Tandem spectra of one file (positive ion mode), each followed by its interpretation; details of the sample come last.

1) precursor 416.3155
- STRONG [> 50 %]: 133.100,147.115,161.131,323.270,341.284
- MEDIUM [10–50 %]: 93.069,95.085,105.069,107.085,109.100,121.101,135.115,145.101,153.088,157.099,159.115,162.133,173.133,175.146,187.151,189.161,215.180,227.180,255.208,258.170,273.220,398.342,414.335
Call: Precursor loses C2H5NO2 to 341.284. Fragment formulas: 341.284 C24H37O+, 273.220 C19H29O+, 133.100 C10H13+. Ion formula probably C26H42NO3+. tR 5.2 min.

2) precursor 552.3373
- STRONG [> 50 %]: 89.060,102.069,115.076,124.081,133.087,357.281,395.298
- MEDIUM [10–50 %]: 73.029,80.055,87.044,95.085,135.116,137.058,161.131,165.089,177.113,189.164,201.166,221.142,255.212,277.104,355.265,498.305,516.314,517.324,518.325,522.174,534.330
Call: Precursor loses 2 H2O to 516.314, 3 H2O to 498.305. Fragments with one fitting formula: 89.060 C4H9O2+, 87.044 C4H7O2+, 73.029 C3H5O2+. tR 5.3 min.

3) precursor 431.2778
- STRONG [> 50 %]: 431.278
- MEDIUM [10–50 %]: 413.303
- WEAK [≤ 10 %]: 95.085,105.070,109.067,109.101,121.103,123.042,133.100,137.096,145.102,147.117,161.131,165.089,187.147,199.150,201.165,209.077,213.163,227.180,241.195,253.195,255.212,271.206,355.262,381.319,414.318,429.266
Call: Ion formula probably C24H40NaO5+. This scan alone may not settle the call. Estimated probability 0.75. tR 5.4 min.

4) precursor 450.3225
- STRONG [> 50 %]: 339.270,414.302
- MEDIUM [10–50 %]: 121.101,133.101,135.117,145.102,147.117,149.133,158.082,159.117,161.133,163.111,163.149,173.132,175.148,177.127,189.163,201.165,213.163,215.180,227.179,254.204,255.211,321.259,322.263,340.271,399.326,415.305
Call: Precursor loses 2 H2O to 414.302. Assigned ions: 414.302 C26H40NO3+, 339.270 C24H35O+, 201.165 C15H21+. Likely Glycoursodeoxycholic acid, CC(CCC(=O)NCC(=O)O)C1CCC2C3C(O)CC4CC(O)CCC4(C)C3CCC12C (C26H43NO5, [M+H]+). Estimated probability 0.83. tR 5.4 min.
Structure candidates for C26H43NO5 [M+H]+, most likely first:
Glycoursodeoxycholic acid, CC(CCC(=O)NCC(=O)O)C1CCC2C3C(O)CC4CC(O)CCC4(C)C3CCC12C (0.83)
glycodeoxycholic acid, CC(CCC(=O)NCC(=O)O)C1CCC2C3CCC4CC(O)CCC4(C)C3CC(O)C12C (0.03)
not listed (0.14)

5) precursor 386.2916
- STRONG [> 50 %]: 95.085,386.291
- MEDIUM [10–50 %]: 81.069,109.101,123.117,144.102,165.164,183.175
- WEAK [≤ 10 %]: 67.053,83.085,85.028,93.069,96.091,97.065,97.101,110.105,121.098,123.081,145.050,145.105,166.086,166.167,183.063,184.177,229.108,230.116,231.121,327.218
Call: Peaks explained: 109.101 C8H13+, 95.085 C7H11+. Likely formula C21H39NO5 ([M+H]+, ion C21H40NO5+). Estimated probability 0.83. tR 5.5 min.

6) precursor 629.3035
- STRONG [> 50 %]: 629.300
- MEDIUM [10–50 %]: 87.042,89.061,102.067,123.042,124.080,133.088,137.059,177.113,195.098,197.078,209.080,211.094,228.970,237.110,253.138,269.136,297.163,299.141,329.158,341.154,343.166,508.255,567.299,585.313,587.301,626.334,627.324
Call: Precursor loses CO2 to 585.313. Fragments with one fitting formula: 89.061 C4H9O2+. tR 5.5 min.

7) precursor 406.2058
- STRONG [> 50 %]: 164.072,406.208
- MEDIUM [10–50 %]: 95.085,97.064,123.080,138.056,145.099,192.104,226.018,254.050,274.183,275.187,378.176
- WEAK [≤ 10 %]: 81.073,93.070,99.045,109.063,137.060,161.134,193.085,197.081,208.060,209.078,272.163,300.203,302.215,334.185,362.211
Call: Precursor loses C2H4 to 378.176. Fragments with one fitting formula: 138.056 C7H8NO2+, 99.045 C5H7O2+, 95.085 C7H11+, 93.070 C7H9+. tR 5.6 min.

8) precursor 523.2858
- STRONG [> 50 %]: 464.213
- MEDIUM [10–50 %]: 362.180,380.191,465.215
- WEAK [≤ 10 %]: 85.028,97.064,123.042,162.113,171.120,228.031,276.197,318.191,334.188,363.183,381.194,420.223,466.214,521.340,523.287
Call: Precursor loses C3H9N to 464.213. Ranked ion formulas (unconfirmed): C27H43N2O6S+, score 0.14. tR 5.7 min.

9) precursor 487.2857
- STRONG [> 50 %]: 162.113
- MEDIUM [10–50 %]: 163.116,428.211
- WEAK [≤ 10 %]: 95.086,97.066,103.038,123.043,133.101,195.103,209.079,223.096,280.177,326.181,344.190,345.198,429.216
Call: Precursor loses C3H9N to 428.211. Ranked ion formulas (unconfirmed): C24H43N2O6S+, score 0.19. tR 5.8 min.

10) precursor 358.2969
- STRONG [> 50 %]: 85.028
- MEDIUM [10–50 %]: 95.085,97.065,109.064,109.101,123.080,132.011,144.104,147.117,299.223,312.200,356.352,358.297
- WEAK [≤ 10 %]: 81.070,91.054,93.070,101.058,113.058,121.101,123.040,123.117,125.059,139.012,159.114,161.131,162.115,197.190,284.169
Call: Precursor loses C3H9N to 299.223. Ranked ion formulas (unconfirmed): C20H40NO4+, score 0.55. Under C20H40NO4+: fragments: 299.223 C17H31O4+, 109.101 C8H13+, 85.028 C4H5O2+. tR 5.8 min.

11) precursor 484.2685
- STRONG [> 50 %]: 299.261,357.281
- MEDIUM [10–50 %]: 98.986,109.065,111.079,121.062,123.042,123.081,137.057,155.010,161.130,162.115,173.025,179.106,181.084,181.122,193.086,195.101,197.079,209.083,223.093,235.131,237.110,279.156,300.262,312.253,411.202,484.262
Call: No confident match or formula. tR 5.9 min.

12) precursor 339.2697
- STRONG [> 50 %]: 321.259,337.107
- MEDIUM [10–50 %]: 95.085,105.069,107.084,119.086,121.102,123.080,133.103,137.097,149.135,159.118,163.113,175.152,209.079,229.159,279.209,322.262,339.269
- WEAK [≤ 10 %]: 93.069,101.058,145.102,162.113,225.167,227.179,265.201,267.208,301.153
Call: Precursor loses H2O to 321.259. Assigned ions: 321.259 C24H33+, 159.118 C12H15+. Ion formula probably C24H35O+. Estimated probability 0.54. tR 6.0 min.

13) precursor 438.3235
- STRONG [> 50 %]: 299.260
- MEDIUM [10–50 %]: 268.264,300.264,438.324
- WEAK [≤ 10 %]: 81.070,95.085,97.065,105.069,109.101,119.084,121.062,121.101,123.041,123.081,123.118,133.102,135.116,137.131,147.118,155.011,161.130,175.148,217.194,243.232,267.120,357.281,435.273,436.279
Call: Fragments: 268.264 C17H34NO+, 109.101 C8H13+, 95.085 C7H11+. Ion formula probably C25H44NO5+. Estimated probability 0.63. tR 6.0 min.

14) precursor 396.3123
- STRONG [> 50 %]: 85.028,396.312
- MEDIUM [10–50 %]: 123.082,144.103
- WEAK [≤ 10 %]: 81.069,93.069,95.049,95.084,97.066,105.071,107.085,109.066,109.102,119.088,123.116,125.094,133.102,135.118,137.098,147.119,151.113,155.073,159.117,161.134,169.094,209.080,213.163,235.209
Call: Assigned ions: 144.103 C7H14NO2+, 137.098 C9H13O+, 135.118 C10H15+, 85.028 C4H5O2+. Ion formula probably C23H42NO4+. Estimated probability 0.80. tR 6.1 min.

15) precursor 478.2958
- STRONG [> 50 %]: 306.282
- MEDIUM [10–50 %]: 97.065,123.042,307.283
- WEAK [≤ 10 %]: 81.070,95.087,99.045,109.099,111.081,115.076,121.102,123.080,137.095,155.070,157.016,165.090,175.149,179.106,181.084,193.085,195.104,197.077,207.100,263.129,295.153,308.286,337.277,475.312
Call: Fragments: 337.277 C21H37O3+, 306.282 C20H36NO+, 121.102 C9H13+, 97.065 C6H9O+. [M+H]+ of C23H44NO7P; a weak lead is GP-NAE 18:2, CCCCCC=CCC=CCCCCCCCC(=O)NCCOP(=O)(O)OCC(O)CO or something close to it. Estimated probability 0.50. tR 6.1 min.
Structure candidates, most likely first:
GP-NAE 18:2, CCCCCC=CCC=CCCCCCCCC(=O)NCCOP(=O)(O)OCC(O)CO as [M+H]+ (0.40)
CCCCCC=CCC=CCCCCCCCC(=O)C(CN)OP(=O)(O)OCC(O)CO as [M+H]+ (0.10)
CCC=CCC=CCC=CCCCCCCCC(=O)OCC(O)COP(=O)(O)OCC as [M+NH4]+ (0.07)
not listed (0.43)

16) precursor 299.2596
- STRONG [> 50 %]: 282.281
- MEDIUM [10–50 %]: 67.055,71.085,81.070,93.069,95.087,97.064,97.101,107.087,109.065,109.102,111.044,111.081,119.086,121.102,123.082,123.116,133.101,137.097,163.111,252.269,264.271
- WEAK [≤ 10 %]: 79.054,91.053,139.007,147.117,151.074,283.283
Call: Fragments with one fitting formula: 109.102 C8H13+, 97.101 C7H13+, 95.087 C7H11+, 81.070 C6H9+, 71.085 C5H11+. tR 6.1 min.

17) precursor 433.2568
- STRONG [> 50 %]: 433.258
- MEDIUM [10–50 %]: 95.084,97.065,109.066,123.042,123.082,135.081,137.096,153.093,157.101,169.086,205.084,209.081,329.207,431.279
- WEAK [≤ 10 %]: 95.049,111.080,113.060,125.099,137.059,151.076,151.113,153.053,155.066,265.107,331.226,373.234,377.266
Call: Precursor loses C2H4O2 to 373.234. Fragments with one fitting formula: 151.113 C10H15O+, 109.066 C7H9O+. tR 6.3 min.

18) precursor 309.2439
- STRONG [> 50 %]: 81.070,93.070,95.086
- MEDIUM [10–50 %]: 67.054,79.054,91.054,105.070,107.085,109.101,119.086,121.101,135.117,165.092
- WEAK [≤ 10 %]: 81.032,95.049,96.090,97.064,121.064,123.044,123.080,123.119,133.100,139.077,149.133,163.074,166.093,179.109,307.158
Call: Ion formula probably C19H33O3+. Estimated probability 0.80. tR 6.3 min.

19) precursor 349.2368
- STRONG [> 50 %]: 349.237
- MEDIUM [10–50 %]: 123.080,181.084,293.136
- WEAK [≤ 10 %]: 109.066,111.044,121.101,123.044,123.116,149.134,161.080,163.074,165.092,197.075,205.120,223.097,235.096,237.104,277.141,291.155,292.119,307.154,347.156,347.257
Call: [M+H]+ of C21H32O4; best candidate, uncertain: 7'-Carboxy-alpha-chromanol, Cc1c(C)c2c(c(C)c1O)CCC(C)(CCCC(C)CCC(=O)O)O2. This scan alone may not settle the call. Estimated probability 0.58. tR 6.3 min.
Structure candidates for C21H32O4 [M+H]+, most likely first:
7'-Carboxy-alpha-chromanol, Cc1c(C)c2c(c(C)c1O)CCC(C)(CCCC(C)CCC(=O)O)O2 (0.58)
not listed (0.42)

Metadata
Species: Homo sapiens
Acquired on: maXis
Preparation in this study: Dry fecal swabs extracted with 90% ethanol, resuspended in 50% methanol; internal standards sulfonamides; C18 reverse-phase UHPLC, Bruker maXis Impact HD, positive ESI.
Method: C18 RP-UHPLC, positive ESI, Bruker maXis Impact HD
Material: feces (swab extract)
Extract: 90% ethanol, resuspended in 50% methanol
Title: feeding study
